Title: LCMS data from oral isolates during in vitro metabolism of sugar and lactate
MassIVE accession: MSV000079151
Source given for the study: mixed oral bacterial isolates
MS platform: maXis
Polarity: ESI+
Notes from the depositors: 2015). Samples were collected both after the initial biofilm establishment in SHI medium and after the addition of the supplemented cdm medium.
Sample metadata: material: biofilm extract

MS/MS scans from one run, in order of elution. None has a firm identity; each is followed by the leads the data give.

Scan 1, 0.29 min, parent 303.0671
97.074 1
98.083 3
108.009 1
108.995 1 C2H5O3S+
112.099 2
113.104 2
122.923 1
127.121 2 C7H15N2+
134.027 4 C4H8NO2S+
136.005 1 C3H6NO3S+
152.037 21 C4H10NO3S+
153.042 1
158.094 1
164.035 2
164.931 2 C3HO4S2+
187.023 1
189.976 1
192.056 1
193.060 1
195.081 8 C6H15N2O3S+
203.051 2
207.081 4 C7H15N2O3S+ (loss of CH4O3S)
209.080 1
254.945 1
263.043 1
270.958 1
301.050 2
303.068 100 C8H19N2O6S2+ precursor
Annotation: Best ion formula, uncertain: C8H19N2O6S2+. Likely class: Diazinanes.

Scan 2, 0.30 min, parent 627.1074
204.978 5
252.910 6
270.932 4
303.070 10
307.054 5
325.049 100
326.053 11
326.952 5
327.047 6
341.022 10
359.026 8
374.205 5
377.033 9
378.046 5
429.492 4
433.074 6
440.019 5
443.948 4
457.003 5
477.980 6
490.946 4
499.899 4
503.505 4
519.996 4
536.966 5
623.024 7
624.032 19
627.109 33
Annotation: Tentative formulas, best first: C26H27O16S+ (score 0.17, explains 81%).

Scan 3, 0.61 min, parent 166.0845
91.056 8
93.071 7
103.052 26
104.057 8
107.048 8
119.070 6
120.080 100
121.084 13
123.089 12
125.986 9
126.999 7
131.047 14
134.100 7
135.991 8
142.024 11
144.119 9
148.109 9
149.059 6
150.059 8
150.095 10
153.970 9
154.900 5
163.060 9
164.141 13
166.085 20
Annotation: Losses from the precursor: H2O + NH3 to 131.047.

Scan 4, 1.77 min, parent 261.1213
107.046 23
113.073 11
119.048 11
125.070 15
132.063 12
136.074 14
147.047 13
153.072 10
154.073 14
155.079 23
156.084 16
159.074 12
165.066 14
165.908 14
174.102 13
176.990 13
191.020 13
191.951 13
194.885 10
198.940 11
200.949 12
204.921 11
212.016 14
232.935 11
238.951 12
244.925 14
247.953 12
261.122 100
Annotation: Ion formula C14H17N2O3+; adduct and structure open. A better scan would help confirm this. Some main peaks are unassigned, so the spectrum may be mixed.

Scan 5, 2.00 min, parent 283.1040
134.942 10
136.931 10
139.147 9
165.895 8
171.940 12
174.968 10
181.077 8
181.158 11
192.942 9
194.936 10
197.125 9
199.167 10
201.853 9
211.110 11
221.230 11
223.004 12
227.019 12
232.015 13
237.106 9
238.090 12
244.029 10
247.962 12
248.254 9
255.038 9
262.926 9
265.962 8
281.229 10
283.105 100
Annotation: Best ion formula, uncertain: C14H16N2NaO3+. This ion alone may not settle the call. Some main peaks are unassigned, so the spectrum may be mixed.

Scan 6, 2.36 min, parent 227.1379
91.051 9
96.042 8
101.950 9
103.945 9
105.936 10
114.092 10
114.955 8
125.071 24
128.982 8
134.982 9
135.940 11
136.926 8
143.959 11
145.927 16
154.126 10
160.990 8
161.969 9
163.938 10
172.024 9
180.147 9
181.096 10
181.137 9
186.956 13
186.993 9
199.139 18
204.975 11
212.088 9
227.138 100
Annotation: Best ion formula, uncertain: C11H19N2O3+. A better scan would help confirm this.

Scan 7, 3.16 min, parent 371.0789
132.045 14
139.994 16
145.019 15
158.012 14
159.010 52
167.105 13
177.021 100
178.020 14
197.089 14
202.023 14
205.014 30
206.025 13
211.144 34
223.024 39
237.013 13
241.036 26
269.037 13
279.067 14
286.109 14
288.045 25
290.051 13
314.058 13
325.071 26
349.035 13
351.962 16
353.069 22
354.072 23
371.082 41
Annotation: Losses from the precursor: CH2O2 to 325.071. Tentative formulas, best first: C17H15ClF3N2O2+ (score 0.73, explains 90%); C16H15F3N2O3P+ (score 0.22, explains 90%). Top candidate: [M+H]+ of C17H14ClF3N2O2. Assuming C17H15ClF3N2O2+: assigned ions: 353.069 C17H13ClF3N2O+, 325.071 C16H13ClF3N2+, 314.058 C15H12ClF3NO+, 290.051 C16H11ClF2N+, 223.024 C8H7ClF3N2+, 205.014 C10H6ClN2O+, 159.010 C6H5ClFN2+.

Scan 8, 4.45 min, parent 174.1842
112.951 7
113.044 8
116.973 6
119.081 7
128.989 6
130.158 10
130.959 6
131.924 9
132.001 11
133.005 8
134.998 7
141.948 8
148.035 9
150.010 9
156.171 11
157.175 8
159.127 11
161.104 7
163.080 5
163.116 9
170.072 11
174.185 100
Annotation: Best ion formula, uncertain: C10H24NO+. A better scan would help confirm this.

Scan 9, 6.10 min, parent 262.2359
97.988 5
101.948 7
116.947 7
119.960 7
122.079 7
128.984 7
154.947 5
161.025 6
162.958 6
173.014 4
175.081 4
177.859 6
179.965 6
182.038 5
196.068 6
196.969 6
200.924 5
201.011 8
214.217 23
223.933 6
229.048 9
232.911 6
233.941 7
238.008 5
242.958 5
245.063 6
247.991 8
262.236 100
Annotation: Best ion formula, uncertain: C14H32NO3+. A better scan would help confirm this.

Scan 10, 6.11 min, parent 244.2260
100.076 21 C5H10NO+
104.067 6
118.085 8 C5H12NO2+
119.962 7
134.949 6
137.986 5
144.057 8
145.912 5
151.045 7
160.985 7
169.048 7
178.923 6
180.176 7 C12H22N+ (loss of C2H8O2)
181.056 7
181.115 6
185.082 6
191.147 7
192.962 8
198.191 6
208.168 5
209.001 6
209.165 5
210.145 8
226.178 12
226.215 100 C14H28NO+ (loss of H2O)
227.218 50
228.222 18
244.227 97 C14H30NO2+ precursor
Annotation: Ion C14H30NO2+, likely [M+H]+ of C14H29NO2; structure open. A better scan would help confirm this.

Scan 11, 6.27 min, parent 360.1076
116.947 1
177.001 3 C5H10BrN2+
178.003 1
189.002 3 C6H10BrN2+
220.972 20 C9H6BrN2+
221.975 2
222.968 3
223.975 1
231.010 1
232.965 1
247.983 32 C10H7BrN3+
248.985 3
249.980 3
250.980 1
258.006 1
259.979 1 C11H7BrN3+
268.282 1
268.937 1
304.045 13 C14H15BrN3+ (loss of C4H8)
305.046 3
306.038 2
307.002 1
314.048 1
323.070 1
341.178 1
354.772 1
355.990 1
360.109 100 C18H23BrN3+ precursor
Annotation: Best ion formula, uncertain: C18H23BrN3+.

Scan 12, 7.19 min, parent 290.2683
88.074 1
88.951 1
100.078 1
118.085 3 C5H12NO2+
122.080 2 C4H12NO3+
154.158 1
160.990 1
171.122 1
192.981 1
196.955 1
202.020 1
218.083 1
226.945 1
233.005 1
237.974 1
240.159 1
242.247 29 C15H32NO+ (loss of CH4O2)
242.298 1
243.251 7
243.290 1
250.964 1
263.146 1
272.171 1
272.258 2 C16H34NO2+ (loss of H2O)
273.267 1
274.267 1
288.295 1
290.269 100 C16H36NO3+ precursor
Annotation: Best ion formula, uncertain: C16H36NO3+. A better scan would help confirm this.

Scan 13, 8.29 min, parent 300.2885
100.075 6 C5H10NO+
101.076 6
134.942 4
140.053 7
146.930 5
148.918 6
151.089 4
169.952 5
199.100 4
211.162 5
224.973 5
235.958 4
238.997 6
243.921 6
248.125 4
257.192 4
257.250 5 C16H33O2+ (loss of C2H5N)
258.275 5
259.155 5
274.983 7
275.260 6
281.162 5
282.280 100 C18H36NO+ (loss of H2O)
283.285 10
284.287 9
286.820 7
298.272 6
300.290 66 C18H38NO2+ precursor
Annotation: Best ion formula, uncertain: C18H38NO2+.

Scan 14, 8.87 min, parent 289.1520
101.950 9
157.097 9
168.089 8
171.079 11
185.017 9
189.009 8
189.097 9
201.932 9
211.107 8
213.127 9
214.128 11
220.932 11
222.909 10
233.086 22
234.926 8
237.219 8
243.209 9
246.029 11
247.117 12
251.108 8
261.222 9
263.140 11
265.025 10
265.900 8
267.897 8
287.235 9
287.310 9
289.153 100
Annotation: Best ion formula, uncertain: C12H27NaO4P+. A better scan would help confirm this.

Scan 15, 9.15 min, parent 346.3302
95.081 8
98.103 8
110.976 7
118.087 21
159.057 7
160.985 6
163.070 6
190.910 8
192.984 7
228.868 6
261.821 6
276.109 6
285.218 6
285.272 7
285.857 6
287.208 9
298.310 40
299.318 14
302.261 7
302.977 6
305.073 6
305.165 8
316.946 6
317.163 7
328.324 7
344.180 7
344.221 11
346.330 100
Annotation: Best ion formula, uncertain: C20H44NO3+. A better scan would help confirm this.

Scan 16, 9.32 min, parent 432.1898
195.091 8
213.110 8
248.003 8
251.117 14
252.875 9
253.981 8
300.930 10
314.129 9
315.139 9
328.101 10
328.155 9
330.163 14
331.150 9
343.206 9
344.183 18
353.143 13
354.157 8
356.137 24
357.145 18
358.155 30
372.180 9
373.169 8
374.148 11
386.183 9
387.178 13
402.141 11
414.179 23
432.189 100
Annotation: Losses from the precursor: H2O to 414.179, CH2O2 to 386.183. Tentative formulas, best first: C25H26N3O4+ (score 0.14, explains 92%).

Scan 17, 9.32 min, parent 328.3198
100.070 7
104.065 8
105.074 10
133.101 9 C10H13+
184.000 7
193.042 7
200.952 7
231.049 8
231.074 8
234.060 7
247.239 8 C18H31+ (loss of C2H11NO2)
248.913 8
249.054 7
250.061 8
252.945 7
255.910 6
272.950 8
276.887 6
283.278 6
285.273 7
308.150 11
310.308 100 C20H40NO+ (loss of H2O)
311.316 16
312.323 6
319.083 8
326.218 8
326.301 7
328.319 85 C20H42NO2+ precursor
Annotation: Best ion formula, uncertain: C20H42NO2+.

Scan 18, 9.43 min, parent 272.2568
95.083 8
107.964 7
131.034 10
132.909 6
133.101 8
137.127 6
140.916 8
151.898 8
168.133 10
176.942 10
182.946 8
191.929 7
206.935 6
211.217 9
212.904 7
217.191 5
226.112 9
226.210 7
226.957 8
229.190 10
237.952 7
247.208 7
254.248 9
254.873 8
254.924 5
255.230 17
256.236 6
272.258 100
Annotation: Best ion formula, uncertain: C16H34NO2+. A better scan would help confirm this.

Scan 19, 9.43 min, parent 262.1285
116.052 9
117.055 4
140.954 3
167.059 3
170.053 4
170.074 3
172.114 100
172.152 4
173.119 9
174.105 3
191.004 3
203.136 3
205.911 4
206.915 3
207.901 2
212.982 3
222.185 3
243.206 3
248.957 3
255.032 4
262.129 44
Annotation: Tentative formulas, best first: C15H20NOS+ (score 0.16, explains 46%).
